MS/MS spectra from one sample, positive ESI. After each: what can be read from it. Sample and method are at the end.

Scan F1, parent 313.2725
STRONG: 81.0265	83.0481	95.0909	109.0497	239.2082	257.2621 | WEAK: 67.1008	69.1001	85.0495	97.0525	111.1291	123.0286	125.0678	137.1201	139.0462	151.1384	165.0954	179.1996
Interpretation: Composition C19H37O3+; not identified further. A better scan would help confirm this. Some main peaks are unassigned, so the spectrum may be mixed. It comes off at 60.8 min.

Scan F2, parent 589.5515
STRONG: 93.0695 [C7H9+]	95.0852 [C7H11+]	97.0645 [C6H9O+]	97.1009 [C7H13+]	109.1010 [C8H13+]	121.1010 [C9H13+]	135.1167 [C10H15+]	262.2527	263.2560	307.2992 [C21H39O+] | WEAK: 107.0853 [C8H11+]	111.1164 [C8H15+]	123.1166 [C9H15+]	149.1323 [C11H17+]	250.2526	280.2634	571.5458 [C39H71O2+]	589.5580 [C39H73O3+ (precursor)]
Interpretation: C39H73O3+; most likely C39H72O3 as [M+H]+. No structure assigned. It comes off at 60.8 min.

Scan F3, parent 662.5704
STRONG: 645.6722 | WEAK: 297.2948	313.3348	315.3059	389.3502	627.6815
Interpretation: Composition C41H76NO5+; not identified further. A better scan would help confirm this. Some main peaks are unassigned, so the spectrum may be mixed. It comes off at 60.9 min.

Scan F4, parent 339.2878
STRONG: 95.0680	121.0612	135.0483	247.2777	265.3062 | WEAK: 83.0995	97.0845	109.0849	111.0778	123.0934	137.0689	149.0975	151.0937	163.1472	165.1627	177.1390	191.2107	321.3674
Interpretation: Composition C21H39O3+; not identified further. A better scan would help confirm this. Some main peaks are unassigned, so the spectrum may be mixed. It comes off at 60.9 min.

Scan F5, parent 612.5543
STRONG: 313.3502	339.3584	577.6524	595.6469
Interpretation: Ion formula probably C37H74NO5+. Some main peaks are unassigned, so the spectrum may be mixed. It comes off at 61.0 min.

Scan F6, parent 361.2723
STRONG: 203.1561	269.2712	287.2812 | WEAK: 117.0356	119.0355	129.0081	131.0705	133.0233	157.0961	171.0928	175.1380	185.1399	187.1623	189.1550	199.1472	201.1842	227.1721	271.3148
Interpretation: Ion formula probably C23H37O3+. Some main peaks are unassigned, so the spectrum may be mixed. It comes off at 61.2 min.

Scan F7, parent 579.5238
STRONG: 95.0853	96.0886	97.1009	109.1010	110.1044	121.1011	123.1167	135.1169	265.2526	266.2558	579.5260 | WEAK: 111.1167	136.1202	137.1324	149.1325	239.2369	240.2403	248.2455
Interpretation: By mass alone: 149.1325 C11H17+, 137.1324 C10H17+, 135.1169 C10H15+, 123.1167 C9H15+, 121.1011 C9H13+, 111.1167 C8H15+, 109.1010 C8H13+, 97.1009 C7H13+, 95.0853 C7H11+. It comes off at 61.2 min.

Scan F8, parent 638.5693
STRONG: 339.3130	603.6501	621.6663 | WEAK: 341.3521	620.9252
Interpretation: Composition C39H76NO5+; not identified further. A better scan would help confirm this. Some main peaks are unassigned, so the spectrum may be mixed. It comes off at 61.4 min.

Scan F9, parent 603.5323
STRONG: 93.0695 [C7H9+]	95.0852 [C7H11+]	97.1009 [C7H13+]	107.0853 [C8H11+]	109.1009 [C8H13+]	121.1011 [C9H13+]	123.1166 [C9H15+]	135.1167 [C10H15+]	149.1324 [C11H17+]	264.2685	265.2700	603.5339 [C39H71O4+ (precursor)] | WEAK: 111.1167 [C8H15+]	137.1323 [C10H17+]	163.1480 [C12H19+]	247.2418 [C18H31+]	252.2682	282.2789
Interpretation: C39H71O4+; most likely C39H72O5 as [M+H-H2O]+. No structure assigned. Likely class: Glycerolipids. A better scan would help confirm this. It comes off at 61.5 min.

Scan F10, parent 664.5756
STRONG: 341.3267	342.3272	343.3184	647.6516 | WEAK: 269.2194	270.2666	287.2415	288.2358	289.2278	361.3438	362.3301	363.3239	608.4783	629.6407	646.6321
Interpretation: Ion formula probably C41H76NO5+. What was isolated is the M+2 isotope of that ion. It comes off at 61.6 min.

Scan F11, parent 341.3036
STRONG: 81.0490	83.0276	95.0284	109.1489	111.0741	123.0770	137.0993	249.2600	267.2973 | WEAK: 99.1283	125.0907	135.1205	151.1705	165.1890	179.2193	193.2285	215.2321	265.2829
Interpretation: Composition C21H41O3+; not identified further. A better scan would help confirm this. Some main peaks are unassigned, so the spectrum may be mixed. It comes off at 61.6 min.

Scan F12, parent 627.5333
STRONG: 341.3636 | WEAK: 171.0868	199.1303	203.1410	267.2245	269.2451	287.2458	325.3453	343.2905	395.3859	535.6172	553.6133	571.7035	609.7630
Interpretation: Composition C41H71O4+; not identified further. A better scan would help confirm this. Some main peaks are unassigned, so the spectrum may be mixed. It comes off at 61.6 min.

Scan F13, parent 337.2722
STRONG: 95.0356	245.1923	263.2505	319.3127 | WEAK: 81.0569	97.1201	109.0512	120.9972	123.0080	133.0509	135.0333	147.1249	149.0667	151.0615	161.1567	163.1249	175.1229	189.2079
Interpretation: Composition C21H37O3+; not identified further. A better scan would help confirm this. Some main peaks are unassigned, so the spectrum may be mixed. It comes off at 61.8 min.

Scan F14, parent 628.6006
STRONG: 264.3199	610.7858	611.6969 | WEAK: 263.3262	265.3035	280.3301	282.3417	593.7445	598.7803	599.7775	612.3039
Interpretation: Composition C42H78NO2+; not identified further. A better scan would help confirm this. Some main peaks are unassigned, so the spectrum may be mixed. It comes off at 61.9 min.

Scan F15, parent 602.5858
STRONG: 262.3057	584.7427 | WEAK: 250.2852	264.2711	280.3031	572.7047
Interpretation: Composition C40H76NO2+; not identified further. A better scan would help confirm this. Some main peaks are unassigned, so the spectrum may be mixed. It comes off at 61.9 min.

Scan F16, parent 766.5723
STRONG: 184.0139	625.6494	707.6339 | WEAK: 361.3699	378.3473	406.3680 [C26H48NO2+]	480.4888	526.4020 [C30H57NO4P+]	611.6826	642.7791	706.6608	723.7388	748.8121
Interpretation: A weak lead: PC 36:3, C44H82NO8P, [M+H-H2O]+. It comes off at 62.3 min.

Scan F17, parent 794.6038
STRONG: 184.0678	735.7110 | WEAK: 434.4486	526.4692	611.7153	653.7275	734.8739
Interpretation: Ion formula probably C46H85NO7P+. Some main peaks are unassigned, so the spectrum may be mixed. It comes off at 62.6 min.

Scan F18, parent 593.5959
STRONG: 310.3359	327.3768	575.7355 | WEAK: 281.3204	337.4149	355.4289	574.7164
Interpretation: Composition C38H77N2O2+; not identified further. A better scan would help confirm this. Some main peaks are unassigned, so the spectrum may be mixed. It comes off at 62.7 min.

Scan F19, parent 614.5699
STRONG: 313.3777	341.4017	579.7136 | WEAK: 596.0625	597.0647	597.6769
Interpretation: Composition C37H76NO5+; not identified further. A better scan would help confirm this. Some main peaks are unassigned, so the spectrum may be mixed. It comes off at 63.1 min.

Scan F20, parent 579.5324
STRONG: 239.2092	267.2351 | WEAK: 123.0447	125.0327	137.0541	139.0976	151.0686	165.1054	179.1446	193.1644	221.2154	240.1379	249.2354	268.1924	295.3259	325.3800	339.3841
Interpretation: Composition C37H71O4+; not identified further. A better scan would help confirm this. Some main peaks are unassigned, so the spectrum may be mixed. It comes off at 63.1 min.

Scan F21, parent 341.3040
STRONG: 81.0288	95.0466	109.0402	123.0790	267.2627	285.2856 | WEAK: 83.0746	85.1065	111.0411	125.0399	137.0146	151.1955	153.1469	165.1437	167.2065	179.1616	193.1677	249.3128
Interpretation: Composition C21H41O3+; not identified further. A better scan would help confirm this. Some main peaks are unassigned, so the spectrum may be mixed. It comes off at 63.2 min.

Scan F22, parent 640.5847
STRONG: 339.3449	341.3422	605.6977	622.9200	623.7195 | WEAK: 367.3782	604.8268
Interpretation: Ion formula probably C39H78NO5+. Some main peaks are unassigned, so the spectrum may be mixed. It comes off at 63.3 min.

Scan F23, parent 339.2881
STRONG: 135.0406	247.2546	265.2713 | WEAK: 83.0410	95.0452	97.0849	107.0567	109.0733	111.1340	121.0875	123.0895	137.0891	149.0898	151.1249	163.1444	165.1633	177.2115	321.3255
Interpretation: Ion formula probably C21H39O3+. A better scan would help confirm this. Some main peaks are unassigned, so the spectrum may be mixed. It comes off at 63.4 min.

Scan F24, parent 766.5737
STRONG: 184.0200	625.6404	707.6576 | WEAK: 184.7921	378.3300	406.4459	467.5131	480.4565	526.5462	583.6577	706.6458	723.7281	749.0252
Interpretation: Ion formula probably C44H81NO7P+. A better scan would help confirm this. Some main peaks are unassigned, so the spectrum may be mixed. It comes off at 63.5 min.

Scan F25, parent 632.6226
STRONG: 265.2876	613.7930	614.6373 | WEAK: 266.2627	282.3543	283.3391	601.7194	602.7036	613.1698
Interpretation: Ion formula probably C42H80NO2+. What was isolated is the M+2 isotope of that ion. It comes off at 63.6 min.

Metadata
Sample origin: Papio anubis
Mass spectrometer: LTQ Orbitrap Velos (Thermo Scientific)
This injection: material: fetal cardiac tissue
Data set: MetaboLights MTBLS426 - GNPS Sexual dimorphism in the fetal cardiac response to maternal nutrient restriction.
